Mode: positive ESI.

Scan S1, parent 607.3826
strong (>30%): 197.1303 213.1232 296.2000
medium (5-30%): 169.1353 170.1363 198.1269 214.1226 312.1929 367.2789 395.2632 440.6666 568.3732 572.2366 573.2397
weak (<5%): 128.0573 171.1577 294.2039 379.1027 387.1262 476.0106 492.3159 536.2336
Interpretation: C30H51N6O7+; most likely C30H50N6O7 as [M+H]+. No structure assigned. Likely class: Polypeptides. (p = 0.75). Observed at 3.0 min.
Possible structures for C30H50N6O7 [M+H]+ (probability): CC(C)C(NC(=O)C1CCCN1)C(=O)NC(C(=O)NC(C(=O)N1CCCC1C(=O)N1CCCC1C(=O)O)C(C)C)C(C)C 0.38; something else 0.62
Fragment ions: 198.1269 C14H16N+; 213.1232 C10H17N2O3+; 214.1226 C14H16NO+; 294.2039 C12H28N3O5+; 296.2000 C20H26NO+; 312.1929 C15H26N3O4+; 367.2789 C17H39N2O6+; 492.3159 C25H42N5O5+; 568.3732 C28H50N5O7+ loss of C2HN

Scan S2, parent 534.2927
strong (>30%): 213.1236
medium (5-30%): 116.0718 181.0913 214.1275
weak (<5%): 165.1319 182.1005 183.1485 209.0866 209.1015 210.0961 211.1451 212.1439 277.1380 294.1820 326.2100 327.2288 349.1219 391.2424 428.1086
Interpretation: Best ion formula, uncertain: C26H40N5O7+. Likely class: Polypeptides. (p = 0.84). Observed at 3.0 min.
Fragment ions: 116.0718 C5H10NO2+; 213.1236 C10H17N2O3+

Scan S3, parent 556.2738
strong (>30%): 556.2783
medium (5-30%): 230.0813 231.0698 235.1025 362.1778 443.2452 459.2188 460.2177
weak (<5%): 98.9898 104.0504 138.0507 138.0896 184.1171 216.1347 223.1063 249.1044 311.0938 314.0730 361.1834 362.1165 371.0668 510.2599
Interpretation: C26H39N5NaO7+; most likely C26H39N5O7 as [M+Na]+. No structure assigned. This ion alone may not settle the call. (p = 0.78). Observed at 3.0 min.
Fragment ions: 104.0504 C7H6N+; 138.0896 C6H13NNaO+; 184.1171 C5H15N5NaO+; 230.0813 C13H12NO3+; 231.0698 C5H12N4NaO5+; 311.0938 C18H15O5+; 361.1834 C16H26N4NaO4+; 459.2188 C21H32N4NaO6+ loss of C5H7NO; 556.2783 C26H39N5NaO7+ (precursor)

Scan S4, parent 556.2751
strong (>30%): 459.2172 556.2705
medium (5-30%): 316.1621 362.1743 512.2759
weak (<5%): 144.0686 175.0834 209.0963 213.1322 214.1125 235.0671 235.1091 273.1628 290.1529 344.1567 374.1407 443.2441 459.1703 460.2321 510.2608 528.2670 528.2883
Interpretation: Best ion formula, uncertain: C26H39N5NaO7+. This ion alone may not settle the call. Observed at 3.1 min.

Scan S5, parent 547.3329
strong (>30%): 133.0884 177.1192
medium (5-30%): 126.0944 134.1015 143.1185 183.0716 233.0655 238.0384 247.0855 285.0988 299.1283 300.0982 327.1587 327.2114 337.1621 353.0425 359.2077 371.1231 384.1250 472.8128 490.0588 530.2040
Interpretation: The ion is C24H51O13+. This ion alone may not settle the call. Some main peaks are unassigned, so the spectrum may be mixed. Observed at 3.2 min.

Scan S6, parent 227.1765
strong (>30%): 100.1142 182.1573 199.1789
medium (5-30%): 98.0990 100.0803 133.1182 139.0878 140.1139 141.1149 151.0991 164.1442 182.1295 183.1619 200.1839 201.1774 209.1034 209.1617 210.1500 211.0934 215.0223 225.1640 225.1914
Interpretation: Best ion formula, uncertain: C12H23N2O2+. This scan alone may not settle the call. Some main peaks are unassigned, so the spectrum may be mixed. Observed at 3.2 min.

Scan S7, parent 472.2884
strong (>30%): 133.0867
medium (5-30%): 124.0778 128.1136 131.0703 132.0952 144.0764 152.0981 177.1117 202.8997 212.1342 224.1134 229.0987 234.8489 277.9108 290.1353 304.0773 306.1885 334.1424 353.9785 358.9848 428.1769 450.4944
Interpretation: Best ion formula, uncertain: C24H42NO8+. Observed at 3.7 min.

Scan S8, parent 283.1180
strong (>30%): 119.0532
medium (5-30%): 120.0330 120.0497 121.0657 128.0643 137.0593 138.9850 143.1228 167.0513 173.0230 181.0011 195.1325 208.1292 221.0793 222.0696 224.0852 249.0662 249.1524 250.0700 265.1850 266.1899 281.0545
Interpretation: Neutral losses: C6H10O4 to 137.0593. Low-mass fragments fit 121.0657 C8H9O+. No formula scored well. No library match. Observed at 4.8 min.

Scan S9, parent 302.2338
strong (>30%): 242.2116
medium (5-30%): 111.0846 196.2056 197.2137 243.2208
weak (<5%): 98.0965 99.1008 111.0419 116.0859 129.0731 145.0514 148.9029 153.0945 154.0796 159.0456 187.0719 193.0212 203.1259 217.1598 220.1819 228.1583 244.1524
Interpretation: Best ion formula, uncertain: C16H32NO4+. (p = 0.60). Observed at 4.9 min.
Fragment ions: 196.2056 C13H26N+; 242.2116 C14H28NO2+ loss of C2H4O2

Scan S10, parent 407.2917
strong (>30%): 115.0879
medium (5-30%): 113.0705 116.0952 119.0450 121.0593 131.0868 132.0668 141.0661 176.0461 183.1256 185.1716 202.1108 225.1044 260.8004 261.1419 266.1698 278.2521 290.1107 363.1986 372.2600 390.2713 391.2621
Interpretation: Best ion formula, uncertain: C23H39N2O4+. This scan alone may not settle the call. (p = 0.70). Observed at 4.9 min.
Fragment ions: 113.0705 C5H9N2O+; 115.0879 C5H11N2O+; 119.0450 C3H7N2O3+; 131.0868 C10H11+; 132.0668 C5H10NO3+; 141.0661 C6H9N2O2+; 176.0461 C10H8O3+•; 202.1108 C12H14N2O+•; 391.2621 C22H35N2O4+ loss of CH4

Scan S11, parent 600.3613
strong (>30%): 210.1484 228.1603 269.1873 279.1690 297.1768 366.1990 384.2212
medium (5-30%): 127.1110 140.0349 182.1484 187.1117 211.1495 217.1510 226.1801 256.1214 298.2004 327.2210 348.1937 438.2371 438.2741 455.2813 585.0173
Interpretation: Best ion formula, uncertain: C28H50N5O9+. (p = 0.58). Observed at 5.1 min.
Possible structures for C28H49N5O9 [M+H]+ (probability): Stephensiolide A, CCCCCCCC(=O)NC1C(=O)NC(CO)C(=O)NC(CO)C(=O)NC(C(C)C)C(=O)NC(C(C)C)C(=O)OC1C 0.32; something else 0.68
Fragment ions: 127.1110 C8H15O+; 140.0349 C6H6NO3+; 187.1117 C13H15O+; 210.1484 C12H20NO2+; 226.1801 C13H24NO2+; 228.1603 C12H22NO3+; 269.1873 C14H25N2O3+; 297.1768 C10H25N4O6+; 298.2004 C16H28NO4+; 327.2210 C21H29NO2+•; 348.1937 C18H26N3O4+; 366.1990 C13H28N5O7+; 384.2212 C16H34NO9+

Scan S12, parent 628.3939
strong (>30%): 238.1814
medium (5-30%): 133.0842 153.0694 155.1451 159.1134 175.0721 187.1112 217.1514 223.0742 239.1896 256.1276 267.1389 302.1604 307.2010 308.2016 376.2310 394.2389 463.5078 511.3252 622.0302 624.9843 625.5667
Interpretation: Best ion formula, uncertain: C30H54N5O9+. This scan alone may not settle the call. (p = 0.73). Observed at 5.2 min.
Possible structures for C30H53N5O9 [M+H]+ (probability): Stephensiolide C, CCCCCCCCCC(=O)NC1C(=O)NC(CO)C(=O)NC(CO)C(=O)NC(C(C)C)C(=O)NC(C(C)C)C(=O)OC1C 0.25; something else 0.75
Fragment ions: 153.0694 C12H9+; 159.1134 C7H15N2O2+; 175.0721 C6H11N2O4+; 187.1112 C13H15O+; 238.1814 C14H24NO2+; 256.1276 C11H18N3O4+; 267.1389 C18H19O2+; 307.2010 C17H27N2O3+; 376.2310 C18H34NO7+

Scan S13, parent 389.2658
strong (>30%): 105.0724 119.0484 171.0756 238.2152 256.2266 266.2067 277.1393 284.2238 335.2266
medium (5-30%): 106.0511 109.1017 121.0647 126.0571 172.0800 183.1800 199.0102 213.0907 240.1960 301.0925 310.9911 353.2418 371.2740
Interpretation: Best ion formula, uncertain: C19H37N2O6+. This scan alone may not settle the call. (p = 0.74). Observed at 5.2 min.
Fragment ions: 106.0511 C3H8NO3+; 109.1017 C8H13+; 119.0484 C8H7O+; 121.0647 C8H9O+; 171.0756 C7H11N2O3+; 213.0907 C14H13O2+; 238.2152 C15H28NO+; 240.1960 C14H26NO2+; 256.2266 C15H30NO2+; 277.1393 C11H21N2O6+; 284.2238 C16H30NO3+; 353.2418 C19H33N2O4+ loss of 2 H2O

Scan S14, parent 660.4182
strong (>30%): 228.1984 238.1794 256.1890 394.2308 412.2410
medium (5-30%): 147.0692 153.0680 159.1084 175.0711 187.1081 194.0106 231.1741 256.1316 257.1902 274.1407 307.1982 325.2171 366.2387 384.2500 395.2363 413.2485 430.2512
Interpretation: Best ion formula, uncertain: C31H58N5O10+. (p = 0.56). Observed at 5.2 min.
Fragment ions: 147.0692 C9H9NO+•; 175.0711 C6H11N2O4+; 187.1081 C8H15N2O3+; 231.1741 C16H23O+; 238.1794 C14H24NO2+; 274.1407 C11H20N3O5+; 307.1982 C12H27N4O5+; 325.2171 C22H29O2+; 366.2387 C19H32N3O4+; 384.2500 C19H34N3O5+; 412.2410 C15H34N5O8+; 413.2485 C17H37N2O9+; 430.2512 C15H36N5O9+

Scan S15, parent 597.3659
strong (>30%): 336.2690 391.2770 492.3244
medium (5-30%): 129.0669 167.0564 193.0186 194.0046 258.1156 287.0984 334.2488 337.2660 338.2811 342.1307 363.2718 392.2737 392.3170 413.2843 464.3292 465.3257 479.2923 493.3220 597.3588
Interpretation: Neutral losses: C5H8O4 to 465.3257. No formula scored well. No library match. Observed at 5.3 min.

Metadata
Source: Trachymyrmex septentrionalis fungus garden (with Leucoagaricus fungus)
MS platform: maXis
Method: UPLC C18 reversed phase, maXis Q-TOF, ESI positive
Material: fungus garden
Setting: North Carolina (colony collection site)
Latitude and longitude as deposited: 34.58 N, 78.45 W
Health: healthy
Extract: dichloromethane-methanol 2:1
Title: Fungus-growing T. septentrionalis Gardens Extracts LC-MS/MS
Keywords: Trachymyrmex septentrionalis
Accession: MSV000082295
